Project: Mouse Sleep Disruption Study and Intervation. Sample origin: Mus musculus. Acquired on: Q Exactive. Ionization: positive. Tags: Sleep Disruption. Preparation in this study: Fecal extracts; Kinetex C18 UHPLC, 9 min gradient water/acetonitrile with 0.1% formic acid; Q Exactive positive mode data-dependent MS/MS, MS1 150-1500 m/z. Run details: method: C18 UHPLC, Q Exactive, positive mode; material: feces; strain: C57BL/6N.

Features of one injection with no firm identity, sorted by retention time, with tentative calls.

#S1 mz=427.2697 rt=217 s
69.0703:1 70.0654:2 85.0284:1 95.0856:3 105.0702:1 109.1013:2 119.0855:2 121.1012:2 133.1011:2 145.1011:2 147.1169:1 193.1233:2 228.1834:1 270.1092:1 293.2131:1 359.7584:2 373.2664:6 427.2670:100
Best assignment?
Small ions: 147.1169 C11H15+, 145.1011 C11H13+, 133.1011 C10H13+, 121.1012 C9H13+, 119.0855 C9H11+, 109.1013 C8H13+, 105.0702 C8H9+, 95.0856 C7H11+, 85.0284 C4H5O2+, 70.0654 C4H8N+, 69.0703 C5H9+. Possible markers: 70.0654 (proline immonium). No confident formula. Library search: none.

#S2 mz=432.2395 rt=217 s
71.0859:14[C5H11+] 81.0700:12[C6H9+] 93.0700:18[C7H9+] 95.0855:18[C7H11+] 99.0804:18[C6H11O+] 107.0853:12[C8H11+] 118.0861:17[C5H12NO2+] 120.0653:22[C4H10NO3+] 139.1115:26[C9H15O+] 146.0269:100[C5H8NO2S+] 151.1116:12[C10H15O+] 173.1185:16 242.1205:39[C12H20NO2S+] 293.2102:57[C18H29O3+] 300.1262:31[C14H22NO4S+] 316.1576:14[C15H26NO4S+] 414.2288:25[C21H36NO5S+ loss of H2O] 432.2383:29[C21H38NO6S+ (precursor)]
What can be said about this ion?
Tentative composition C21H38NO6S+. This scan alone may not settle the call.

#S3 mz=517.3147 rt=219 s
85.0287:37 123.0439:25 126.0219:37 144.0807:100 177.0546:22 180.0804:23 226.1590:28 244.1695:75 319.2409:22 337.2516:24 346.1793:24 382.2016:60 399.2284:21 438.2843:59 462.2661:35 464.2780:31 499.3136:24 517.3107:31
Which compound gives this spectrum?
Tentative composition C30H45O7+. This scan alone may not settle the call.

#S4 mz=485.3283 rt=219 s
81.0700:10[C6H9+] 95.0855:18[C7H11+] 105.0699:9[C8H9+] 107.0854:15[C8H11+] 119.0855:12[C9H11+] 121.1010:15[C9H13+] 133.1010:12[C10H13+] 140.0681:100 144.0654:28 145.1016:16[C11H13+] 147.1168:11[C11H15+] 157.1011:7[C12H13+] 159.1165:17[C12H15+] 161.1320:12[C12H17+] 173.1327:11[C13H17+] 175.1478:8[C13H19+] 187.1480:11[C14H19+] 229.1590:7[C16H21O+]
Identity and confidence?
Tentative composition C30H45O5+. This scan alone may not settle the call.

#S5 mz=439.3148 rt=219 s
62.0605:2[C2H8NO+] 81.0702:4[C6H9+] 85.0285:9[C4H5O2+] 95.0855:5[C7H11+] 107.0855:3[C8H11+] 109.1013:3[C8H13+] 119.0855:1[C9H11+] 121.1013:4[C9H13+] 123.0442:4[C7H7O2+] 133.1012:3[C10H13+] 142.0262:12[C6H6O4+•] 161.1328:2[C12H17+] 187.1478:3[C14H19+] 277.1788:3[C17H25O3+] 351.2324:4 369.2435:3 387.2546:3 439.3145:100[C24H43N2O5+ (precursor)]
Identity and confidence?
Tentative composition C24H43N2O5+. Another ion of the same compound would help confirm this.

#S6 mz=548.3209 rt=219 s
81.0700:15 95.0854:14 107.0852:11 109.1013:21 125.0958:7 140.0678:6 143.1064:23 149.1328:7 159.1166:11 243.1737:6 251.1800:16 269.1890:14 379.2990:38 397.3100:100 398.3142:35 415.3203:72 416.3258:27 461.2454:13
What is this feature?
Tentative composition C27H50NO8S+.

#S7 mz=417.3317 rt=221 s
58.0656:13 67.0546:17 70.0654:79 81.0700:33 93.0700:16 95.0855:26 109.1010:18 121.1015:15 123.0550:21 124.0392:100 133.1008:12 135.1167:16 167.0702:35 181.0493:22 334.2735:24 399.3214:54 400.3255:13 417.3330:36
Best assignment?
Losses from the precursor: H2O to 399.3214. Small ions: 135.1167 C10H15+, 133.1008 C10H13+, 121.1015 C9H13+, 109.1010 C8H13+, 95.0855 C7H11+, 93.0700 C7H9+, 81.0700 C6H9+, 70.0654 C4H8N+, 67.0546 C5H7+, 58.0656 C3H8N+. Possible markers: 70.0654 (proline immonium). No confident formula. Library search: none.

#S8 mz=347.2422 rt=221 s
67.0545:13[C5H7+] 81.0699:24[C6H9+] 93.0698:12[C7H9+] 95.0855:21[C7H11+] 107.0854:11[C8H11+] 109.1011:18[C8H13+] 121.1011:19[C9H13+] 133.1010:15[C10H13+] 145.1010:9[C11H13+] 147.1167:11[C11H15+] 153.0909:12[C9H13O2+] 167.1065:12[C10H15O2+] 257.1895:12[C18H25O+ loss of H10O5] 275.1999:71[C18H27O2+ loss of H8O4] 276.2031:17 293.2103:100[C18H29O3+ loss of 3 H2O] 294.2136:24 311.2208:9[C18H31O4+ loss of 2 H2O]
What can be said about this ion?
C18H35O6+; most likely C18H34O6 as [M+H]+. No structure assigned. Likely class: Fatty Acyls.
Structure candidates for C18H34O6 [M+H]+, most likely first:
Phloionic acid, O=C(O)CCCCCCCC(O)C(O)CCCCCCCC(=O)O: 30%
other: 70%

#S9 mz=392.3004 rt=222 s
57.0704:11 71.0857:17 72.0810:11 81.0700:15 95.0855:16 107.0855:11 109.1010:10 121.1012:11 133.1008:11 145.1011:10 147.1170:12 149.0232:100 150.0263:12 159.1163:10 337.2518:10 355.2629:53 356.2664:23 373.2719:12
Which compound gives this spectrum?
Small ions: 159.1163 C12H15+, 147.1170 C11H15+, 145.1011 C11H13+, 133.1008 C10H13+, 121.1012 C9H13+, 109.1010 C8H13+, 107.0855 C8H11+, 95.0855 C7H11+, 81.0700 C6H9+, 72.0810 C4H10N+, 71.0857 C5H11+, 57.0704 C4H9+. No confident formula. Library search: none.

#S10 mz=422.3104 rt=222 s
67.0546:43[C5H7+] 71.0858:37[C5H11+] 81.0700:65[C6H9+] 93.0699:32[C7H9+] 95.0854:35[C7H11+] 97.1011:40[C7H13+] 99.0804:45[C6H11O+] 123.1167:33[C9H15+] 125.0960:51[C8H13O+] 149.1324:27[C11H17+] 151.1116:33[C10H15O+] 159.1169:32[C12H15+] 161.1325:28[C12H17+] 173.1174:50[C9H17O3+] 177.1274:36[C12H17O+] 189.1120:51[C9H17O4+] 195.1378:55[C12H19O2+] 277.2157:100[C18H29O2+]
Annotation?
Likely the lipid MG 18:1;O3 (C21H40O7, [M+NH4]+).

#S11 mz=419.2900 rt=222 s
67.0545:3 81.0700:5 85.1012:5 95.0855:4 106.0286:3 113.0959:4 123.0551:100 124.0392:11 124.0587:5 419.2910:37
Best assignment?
Formula candidates: C24H39N2O4+ (94% of fragment height). Assuming C24H39N2O4+: fragment formulas: 124.0392 C6H6NO2+, 123.0551 C6H7N2O+, 85.1012 C6H13+, 81.0700 C6H9+. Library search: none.

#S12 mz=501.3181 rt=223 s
81.0700:23[C6H9+] 93.0699:20[C7H9+] 95.0856:25[C7H11+] 104.1070:100 107.0853:29[C8H11+] 109.1012:25[C8H13+] 119.0854:34[C9H11+] 121.1010:32[C9H13+] 133.1014:27[C10H13+] 145.1009:26[C11H13+] 147.1168:23[C11H15+] 159.1170:29[C12H15+] 173.1321:24[C13H17+] 175.1481:26[C13H19+] 177.0548:92[C10H9O3+] 185.1325:25[C14H17+] 199.1484:24[C15H19+] 501.3152:25[C30H45O6+ (precursor)]
Which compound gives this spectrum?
Tentative composition C30H45O6+.

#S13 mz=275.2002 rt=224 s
67.0545:21[C5H7+] 81.0700:19[C6H9+] 91.0541:19[C7H7+] 95.0852:27[C7H11+] 105.0702:30[C8H9+] 107.0854:19[C8H11+] 111.0442:16[C6H7O2+] 119.0857:31[C9H11+] 121.1012:16[C9H13+] 133.1007:37[C10H13+] 145.1010:17[C11H13+] 147.1171:26[C11H15+] 163.1115:21[C11H15O+] 181.1214:29[C11H17O2+ loss of C7H10] 191.1064:34[C12H15O2+ loss of C6H12] 227.1279:59 241.1439:27 275.2000:100[C18H27O2+ (precursor)]
Best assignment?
The ion is C18H27O2+.

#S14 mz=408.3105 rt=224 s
81.0699:5[C6H9+] 95.0855:4[C7H11+] 107.0854:5[C8H11+] 119.0854:4[C9H11+] 133.1010:4[C10H13+] 145.1011:6[C11H13+] 159.1167:7[C12H15+] 199.1479:5[C15H19+] 213.1636:9[C16H21+] 227.1791:5 241.1949:5 313.2151:4[C21H29O2+ loss of C3H13NO2] 319.2413:4[C24H31+ loss of H11NO4] 337.2520:6[C24H33O+ loss of H9NO3] 355.2630:100[C24H35O2+ loss of 2 H2O + NH3] 356.2664:30 373.2735:28[C24H37O3+ loss of H2O + NH3] 374.2768:9
Identity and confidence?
[M+NH4]+ of C24H38O4; a weak lead is 7alpha-hydroxy-3-oxo-5beta-cholan-24-oate, CC(CCC(=O)O)C1CCC2C3C(O)CC4CC(=O)CCC4(C)C3CCC12C or something close to it. Likely class: Steroids and steroid derivatives.
Structure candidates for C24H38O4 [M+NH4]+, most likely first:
Apocholic acid, CC(CCC(=O)O)C1CCC2=C3CCC4CC(O)CCC4(C)C3CC(O)C21C: 30%
7alpha-hydroxy-3-oxo-5beta-cholan-24-oate, CC(CCC(=O)O)C1CCC2C3C(O)CC4CC(=O)CCC4(C)C3CCC12C: 12%
other: 58%

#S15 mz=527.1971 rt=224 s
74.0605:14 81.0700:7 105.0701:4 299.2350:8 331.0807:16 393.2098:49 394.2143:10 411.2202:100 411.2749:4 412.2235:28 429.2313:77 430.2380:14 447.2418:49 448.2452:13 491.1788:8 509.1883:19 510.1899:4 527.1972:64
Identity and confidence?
Losses from the precursor: H2O to 509.1883, SO3 to 447.2418. Small ions: 81.0700 C6H9+, 74.0605 C3H8NO+. No confident formula. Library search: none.
